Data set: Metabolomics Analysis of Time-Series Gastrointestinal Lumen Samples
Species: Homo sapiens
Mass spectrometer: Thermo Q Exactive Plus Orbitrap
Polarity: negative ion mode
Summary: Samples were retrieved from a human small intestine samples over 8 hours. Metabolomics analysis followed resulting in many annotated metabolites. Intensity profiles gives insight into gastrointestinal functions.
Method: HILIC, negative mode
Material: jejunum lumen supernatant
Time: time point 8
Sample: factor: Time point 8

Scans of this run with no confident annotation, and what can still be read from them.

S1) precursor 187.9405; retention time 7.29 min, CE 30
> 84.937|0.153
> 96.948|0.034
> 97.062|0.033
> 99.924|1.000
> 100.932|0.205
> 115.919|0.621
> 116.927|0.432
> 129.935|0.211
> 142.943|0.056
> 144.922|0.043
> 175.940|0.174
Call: Likely inorganic or metal-containing ion. Confidence 0.80.

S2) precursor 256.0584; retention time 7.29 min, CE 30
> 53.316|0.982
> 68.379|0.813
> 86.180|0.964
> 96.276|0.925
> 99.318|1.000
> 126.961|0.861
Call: Ion formula C8H15ClNO6-; adduct and structure open. This scan alone may not settle the call. Some main peaks are unassigned, so the spectrum may be mixed.

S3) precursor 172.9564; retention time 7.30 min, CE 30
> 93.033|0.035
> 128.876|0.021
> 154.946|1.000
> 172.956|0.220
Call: Likely inorganic or metal-containing ion. Confidence 0.80.

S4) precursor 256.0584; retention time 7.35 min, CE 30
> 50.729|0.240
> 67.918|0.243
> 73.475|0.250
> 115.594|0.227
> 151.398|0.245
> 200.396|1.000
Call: Best ion formula, uncertain: C8H15ClNO6-. This scan alone may not settle the call. Some main peaks are unassigned, so the spectrum may be mixed.

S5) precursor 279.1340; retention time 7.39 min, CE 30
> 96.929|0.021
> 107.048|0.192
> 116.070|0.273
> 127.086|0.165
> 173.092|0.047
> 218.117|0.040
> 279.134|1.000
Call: Likely Tyrosyl-Valine, CC(C)C(NC(=O)C(N)Cc1ccc(O)cc1)C(=O)O or a close isomer (C14H20N2O4, [M-H]-). Likely class: Carboxylic acids and derivatives. Confidence 0.83.
Fragment ions: 107.048 C7H7O-; 116.070 C5H10NO2-; 127.086 C6H11N2O-; 173.092 C7H13N2O3-; 218.117 C13H16NO2-; 279.134 C14H19N2O4- precursor
Structure candidates for C14H20N2O4 [M-H]-, most likely first: Tyrosyl-Valine, CC(C)C(NC(=O)C(N)Cc1ccc(O)cc1)C(=O)O: 83%; something else: 17%

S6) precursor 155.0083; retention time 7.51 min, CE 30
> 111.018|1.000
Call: [M-H]- of C5H4N2O4; best candidate, uncertain: Orotic acid, O=C(O)c1cc(O)nc(O)n1. This scan alone may not settle the call. Confidence 0.53.
Fragment ions: 111.018 C4H3N2O2-
Structure candidates for C5H4N2O4 [M-H]-, most likely first: Orotic acid, O=C(O)c1cc(O)nc(O)n1: 53%; something else: 47%

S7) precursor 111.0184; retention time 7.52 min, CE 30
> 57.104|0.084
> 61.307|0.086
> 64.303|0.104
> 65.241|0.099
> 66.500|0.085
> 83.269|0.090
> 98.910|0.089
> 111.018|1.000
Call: Best ion formula, uncertain: C4H3N2O2-. This scan alone may not settle the call.

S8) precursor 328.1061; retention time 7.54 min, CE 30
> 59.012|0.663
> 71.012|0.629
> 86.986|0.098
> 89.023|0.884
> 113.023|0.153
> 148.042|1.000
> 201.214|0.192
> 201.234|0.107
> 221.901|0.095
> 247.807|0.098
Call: Mass differences fit C6H12O6 to 148.042. Low-mass fragments fit 89.023 C3H5O3-, 71.012 C3H3O2-, 59.012 C2H3O2-. Commonly read as 89.023 (lactate), though other structures fit. Ranked ion formulas (unconfirmed): C11H22NO8S- 0.33; C11H24NO6P2- 0.12. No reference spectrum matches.

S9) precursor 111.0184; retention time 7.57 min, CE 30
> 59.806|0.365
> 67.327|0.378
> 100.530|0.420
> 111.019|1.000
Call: Best ion formula, uncertain: C4H3N2O2-. This scan alone may not settle the call. Some main peaks are unassigned, so the spectrum may be mixed.

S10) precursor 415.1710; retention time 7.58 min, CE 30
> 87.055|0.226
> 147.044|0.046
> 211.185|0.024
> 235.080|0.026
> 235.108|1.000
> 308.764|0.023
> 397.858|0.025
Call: Mass differences fit C6H12O6 to 235.108. Low-mass fragments fit 87.055 C3H7N2O-. Ranked ion formulas (unconfirmed): C18H27N2O9- 0.46; C19H23N6O5- 0.08. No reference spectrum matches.

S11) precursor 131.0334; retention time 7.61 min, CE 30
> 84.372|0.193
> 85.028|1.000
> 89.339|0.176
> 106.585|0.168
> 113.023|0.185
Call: Best ion formula, uncertain: C5H7O4-. This scan alone may not settle the call. Confidence 0.87.
Fragment ions: 85.028 C4H5O2-; 113.023 C5H5O3-

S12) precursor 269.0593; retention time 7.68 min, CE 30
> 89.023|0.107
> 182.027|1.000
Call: C11H13N2O4S-; most likely C11H14N2O4S as [M-H]-. No structure assigned. Confidence 0.82.
Fragment ions: 89.023 C3H5O3-; 182.027 C8H8NO2S-
Structure candidates for C11H14N2O4S [M-H]-, most likely first: 3-(Cystein-S-yl)paracetamol, CC(=O)Nc1ccc(O)c(SCC(N)C(=O)O)c1: 48%; Cc1ncc(CO)c(C2NC(C(=O)O)CS2)c1O: 4%; something else: 48%

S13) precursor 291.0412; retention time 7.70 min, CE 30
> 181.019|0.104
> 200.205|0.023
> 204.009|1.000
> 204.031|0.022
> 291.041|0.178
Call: [M+Na-2H]- of C11H14N2O4S; best candidate, uncertain: 3-(Cystein-S-yl)paracetamol, CC(=O)Nc1ccc(O)c(SCC(N)C(=O)O)c1. Another ion of the same compound would help confirm this. Confidence 0.63.

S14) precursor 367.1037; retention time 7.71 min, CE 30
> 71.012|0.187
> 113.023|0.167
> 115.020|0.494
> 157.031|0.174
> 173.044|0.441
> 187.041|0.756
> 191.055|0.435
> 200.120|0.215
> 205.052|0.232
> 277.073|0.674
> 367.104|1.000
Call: Mass differences fit C6H10O5 to 205.052, C6H12O6 to 187.041. Low-mass fragments fit 113.023 C5H5O3-, 71.012 C3H3O2-. Commonly read as 113.023 (hexuronic acid or hexose fragment), though other structures fit. No confident formula. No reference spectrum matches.

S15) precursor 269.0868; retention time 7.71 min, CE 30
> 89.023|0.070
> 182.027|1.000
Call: Best ion formula, uncertain: C9H17O9-. This scan alone may not settle the call. Some main peaks are unassigned, so the spectrum may be mixed. The spectrum may be mixed.

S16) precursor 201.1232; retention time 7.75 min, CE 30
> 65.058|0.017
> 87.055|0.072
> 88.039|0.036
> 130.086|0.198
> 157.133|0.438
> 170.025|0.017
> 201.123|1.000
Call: Tentatively Ala-Leu, CC(C)CC(NC(=O)C(C)N)C(=O)O or a related isomer (C9H18N2O3, [M-H]-). Confidence 0.55.
Fragment ions: 87.055 C3H7N2O-; 88.039 C3H6NO2-; 130.086 C6H12NO2-; 157.133 C8H17N2O-; 201.123 C9H17N2O3- precursor
Structure candidates for C9H18N2O3 [M-H]-, most likely first: Ala-Leu, CC(C)CC(NC(=O)C(C)N)C(=O)O: 55%; Ala-Ile, CCC(C)C(NC(=O)C(C)N)C(=O)O: 12%; something else: 33%
